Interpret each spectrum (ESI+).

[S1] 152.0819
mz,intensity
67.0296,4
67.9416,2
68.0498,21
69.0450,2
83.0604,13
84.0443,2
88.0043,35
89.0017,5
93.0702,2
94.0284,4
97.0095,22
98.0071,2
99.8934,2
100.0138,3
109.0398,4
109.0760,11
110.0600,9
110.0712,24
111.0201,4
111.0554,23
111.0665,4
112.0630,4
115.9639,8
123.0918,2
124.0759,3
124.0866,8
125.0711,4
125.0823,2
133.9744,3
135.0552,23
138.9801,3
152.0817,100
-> Composition C7H10N3O+; not identified further. Retention 341 s.
Annotated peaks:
- m/z 67.0296 C3H3N2+ (loss of C4H7NO)
- m/z 68.0498 C4H6N+ (loss of C3H4N2O)
- m/z 69.0450 C3H5N2+ (loss of C4H5NO)
- m/z 83.0604 C4H7N2+ (loss of C3H3NO)
- m/z 84.0443 C4H6NO+ (loss of C3H4N2)
- m/z 94.0284 C5H4NO+ (loss of C2H6N2)
- m/z 109.0398 C5H5N2O+ (loss of C2H5N)
- m/z 109.0760 C6H9N2+ (loss of HNCO)
- m/z 110.0600 C6H8NO+ (loss of CH2N2)
- m/z 110.0712 C5H8N3+ (loss of C2H2O)
- m/z 111.0554 C5H7N2O+ (loss of C2H3N)
- m/z 124.0866 C6H10N3+ (loss of CO)
- m/z 125.0711 C6H9N2O+ (loss of HCN)
- m/z 135.0552 C7H7N2O+ (loss of NH3)
- m/z 152.0817 precursor

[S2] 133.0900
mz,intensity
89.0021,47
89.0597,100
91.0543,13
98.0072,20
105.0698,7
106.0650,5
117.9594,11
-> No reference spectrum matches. No formula scored well. Retention 342 s.

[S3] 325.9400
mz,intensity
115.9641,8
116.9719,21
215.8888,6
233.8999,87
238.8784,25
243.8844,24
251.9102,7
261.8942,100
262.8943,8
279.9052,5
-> Reads as inorganic or metal-containing ion. Retention 342 s.

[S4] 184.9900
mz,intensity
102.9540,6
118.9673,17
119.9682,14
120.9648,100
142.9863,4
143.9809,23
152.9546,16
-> Reads as inorganic or metal-containing ion. Retention 342 s.

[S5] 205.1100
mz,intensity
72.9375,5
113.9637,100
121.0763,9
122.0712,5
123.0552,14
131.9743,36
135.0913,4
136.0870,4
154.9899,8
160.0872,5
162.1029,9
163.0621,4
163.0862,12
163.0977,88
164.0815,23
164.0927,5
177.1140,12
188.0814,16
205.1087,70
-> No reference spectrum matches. No formula scored well. Mass differences fit CO to 177.1140. Retention 343 s.

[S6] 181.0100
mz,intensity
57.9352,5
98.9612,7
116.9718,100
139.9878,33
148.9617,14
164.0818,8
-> Reads as inorganic or metal-containing ion. Retention 343 s.

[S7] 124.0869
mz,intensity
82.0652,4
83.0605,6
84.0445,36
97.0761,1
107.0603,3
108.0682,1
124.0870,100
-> C6H10N3+; most likely C6H9N3 as [M+H]+. No structure assigned. Retention 345 s.

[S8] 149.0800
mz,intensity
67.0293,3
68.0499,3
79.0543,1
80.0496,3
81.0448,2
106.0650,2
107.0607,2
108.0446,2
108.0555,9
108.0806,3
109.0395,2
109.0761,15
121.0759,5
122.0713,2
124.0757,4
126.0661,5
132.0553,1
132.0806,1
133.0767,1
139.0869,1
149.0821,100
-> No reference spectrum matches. No formula scored well. Retention 345 s.

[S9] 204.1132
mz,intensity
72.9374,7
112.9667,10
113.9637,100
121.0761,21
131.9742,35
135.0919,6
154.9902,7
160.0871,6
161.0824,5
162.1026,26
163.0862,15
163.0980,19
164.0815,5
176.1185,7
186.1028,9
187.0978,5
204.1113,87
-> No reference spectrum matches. No formula scored well. Mass differences fit C2H2O to 162.1026. Retention 345 s.

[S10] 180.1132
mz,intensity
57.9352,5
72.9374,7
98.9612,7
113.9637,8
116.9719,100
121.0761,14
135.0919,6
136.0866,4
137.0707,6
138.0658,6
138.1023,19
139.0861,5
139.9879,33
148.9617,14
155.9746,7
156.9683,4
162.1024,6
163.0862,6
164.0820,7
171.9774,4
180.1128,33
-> Best ion formula, uncertain: C9H14N3O+. This scan alone may not settle the call. Some main peaks are unassigned, so the spectrum may be mixed. Retention 345 s.

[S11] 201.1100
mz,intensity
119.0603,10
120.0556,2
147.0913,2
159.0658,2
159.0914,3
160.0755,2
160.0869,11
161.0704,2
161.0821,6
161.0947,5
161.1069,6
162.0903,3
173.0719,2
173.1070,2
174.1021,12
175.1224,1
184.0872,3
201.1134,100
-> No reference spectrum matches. No formula scored well. Retention 346 s.

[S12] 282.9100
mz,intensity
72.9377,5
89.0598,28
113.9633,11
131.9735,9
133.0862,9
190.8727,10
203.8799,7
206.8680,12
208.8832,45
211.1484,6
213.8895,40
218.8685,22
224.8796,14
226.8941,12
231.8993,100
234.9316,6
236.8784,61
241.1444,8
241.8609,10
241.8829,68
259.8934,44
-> Reads as inorganic or metal-containing ion. Retention 346 s.

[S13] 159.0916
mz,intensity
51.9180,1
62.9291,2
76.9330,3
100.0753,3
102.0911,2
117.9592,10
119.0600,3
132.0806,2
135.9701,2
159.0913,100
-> Composition C10H11N2+; not identified further. Another ion of the same compound would help confirm this. Retention 347 s.

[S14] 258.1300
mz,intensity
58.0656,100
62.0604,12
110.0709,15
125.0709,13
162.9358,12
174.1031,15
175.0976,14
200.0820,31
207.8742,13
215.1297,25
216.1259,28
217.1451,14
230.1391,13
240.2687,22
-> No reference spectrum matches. No formula scored well. Retention 347 s.

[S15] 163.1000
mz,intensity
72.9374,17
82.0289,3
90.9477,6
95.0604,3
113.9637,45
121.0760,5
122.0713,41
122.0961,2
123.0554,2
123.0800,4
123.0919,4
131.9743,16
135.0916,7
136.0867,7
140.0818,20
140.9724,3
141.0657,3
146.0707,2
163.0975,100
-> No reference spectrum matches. No formula scored well. Retention 348 s.

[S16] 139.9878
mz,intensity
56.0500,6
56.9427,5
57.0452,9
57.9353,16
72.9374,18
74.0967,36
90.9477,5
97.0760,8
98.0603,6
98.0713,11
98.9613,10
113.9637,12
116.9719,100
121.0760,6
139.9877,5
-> Reads as inorganic or metal-containing ion. Retention 349 s.

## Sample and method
Acquired on: Q Exactive
Method: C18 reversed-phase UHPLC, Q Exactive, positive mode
Run type: blank
Dataset: SEED - Rat Cecum
